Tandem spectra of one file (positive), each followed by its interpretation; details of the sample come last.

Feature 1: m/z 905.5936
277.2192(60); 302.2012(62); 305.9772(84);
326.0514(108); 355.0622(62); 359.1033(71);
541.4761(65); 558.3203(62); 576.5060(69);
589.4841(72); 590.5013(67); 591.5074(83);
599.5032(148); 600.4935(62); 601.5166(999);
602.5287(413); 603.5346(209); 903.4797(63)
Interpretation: Tentative composition C47H87NO13P+. The selected precursor is its M+1 isotope peak. Retention time: 10.4 min.

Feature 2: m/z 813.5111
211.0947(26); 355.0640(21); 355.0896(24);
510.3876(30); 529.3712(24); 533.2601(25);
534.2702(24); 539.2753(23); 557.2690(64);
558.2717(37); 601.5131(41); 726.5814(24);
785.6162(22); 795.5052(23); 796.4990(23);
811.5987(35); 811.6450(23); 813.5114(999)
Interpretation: Tentative composition C45H74NaO11+. Retention time: 10.5 min.

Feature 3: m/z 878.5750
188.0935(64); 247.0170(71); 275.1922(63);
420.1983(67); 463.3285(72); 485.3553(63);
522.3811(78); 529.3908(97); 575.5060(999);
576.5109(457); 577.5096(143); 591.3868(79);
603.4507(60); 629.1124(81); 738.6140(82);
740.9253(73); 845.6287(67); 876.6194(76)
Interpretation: Tentative composition C45H85NO13P+. Likely class: Glycerophospholipids. Retention time: 10.7 min.
Assigned peaks: 420.1983 C15H35NO10P+; 591.3868 C27H60O11P+

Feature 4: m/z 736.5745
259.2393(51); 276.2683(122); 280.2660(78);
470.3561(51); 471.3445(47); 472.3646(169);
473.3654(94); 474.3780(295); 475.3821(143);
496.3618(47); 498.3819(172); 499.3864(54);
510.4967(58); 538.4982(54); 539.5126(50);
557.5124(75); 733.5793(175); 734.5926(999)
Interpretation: Tentative composition C43H78NO8+. A better scan would help confirm this. Retention time: 10.0 min.

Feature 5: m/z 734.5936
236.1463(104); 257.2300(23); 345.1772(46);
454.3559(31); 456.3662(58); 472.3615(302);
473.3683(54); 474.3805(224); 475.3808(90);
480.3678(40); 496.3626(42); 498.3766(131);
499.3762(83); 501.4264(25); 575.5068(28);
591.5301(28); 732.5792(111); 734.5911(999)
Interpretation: Tentative composition C44H80NO7+. Another ion of the same compound would help confirm this. Retention time: 10.6 min.
Assigned peaks: 345.1772 C16H27NO7+•; 456.3662 C26H50NO5+; 472.3615 C26H50NO6+; 474.3805 C26H52NO6+; 480.3678 C28H50NO5+; 496.3626 C28H50NO6+; 498.3766 C28H52NO6+; 734.5911 precursor

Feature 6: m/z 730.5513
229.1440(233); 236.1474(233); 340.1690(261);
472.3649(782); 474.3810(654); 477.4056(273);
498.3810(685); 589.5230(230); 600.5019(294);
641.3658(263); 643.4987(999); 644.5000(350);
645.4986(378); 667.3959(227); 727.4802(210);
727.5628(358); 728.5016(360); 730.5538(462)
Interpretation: Formula candidates: C44H77NO5P+ (70% of fragment height). Retention time: 11.2 min.

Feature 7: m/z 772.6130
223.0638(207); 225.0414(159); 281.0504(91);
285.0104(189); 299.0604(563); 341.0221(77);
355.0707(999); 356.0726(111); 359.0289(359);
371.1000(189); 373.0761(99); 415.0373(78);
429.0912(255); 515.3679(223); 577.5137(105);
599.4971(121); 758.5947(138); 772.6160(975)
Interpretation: Reads as siloxane background ion. Retention time: 10.0 min.

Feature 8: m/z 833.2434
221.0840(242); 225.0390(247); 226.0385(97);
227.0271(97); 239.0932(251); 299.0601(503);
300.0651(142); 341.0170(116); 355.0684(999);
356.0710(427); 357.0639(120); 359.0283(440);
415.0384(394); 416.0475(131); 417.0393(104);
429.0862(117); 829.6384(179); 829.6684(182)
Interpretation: Reads as siloxane background ion. A better scan would help confirm this. Retention time: 11.4 min.

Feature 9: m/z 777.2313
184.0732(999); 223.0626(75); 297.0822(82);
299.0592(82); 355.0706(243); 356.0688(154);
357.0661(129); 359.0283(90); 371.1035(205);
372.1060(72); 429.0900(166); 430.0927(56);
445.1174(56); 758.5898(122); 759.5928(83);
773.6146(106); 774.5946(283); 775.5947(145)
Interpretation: Reads as siloxane background ion. Retention time: 10.1 min.

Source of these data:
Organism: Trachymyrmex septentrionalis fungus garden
Acquired on: maXis
This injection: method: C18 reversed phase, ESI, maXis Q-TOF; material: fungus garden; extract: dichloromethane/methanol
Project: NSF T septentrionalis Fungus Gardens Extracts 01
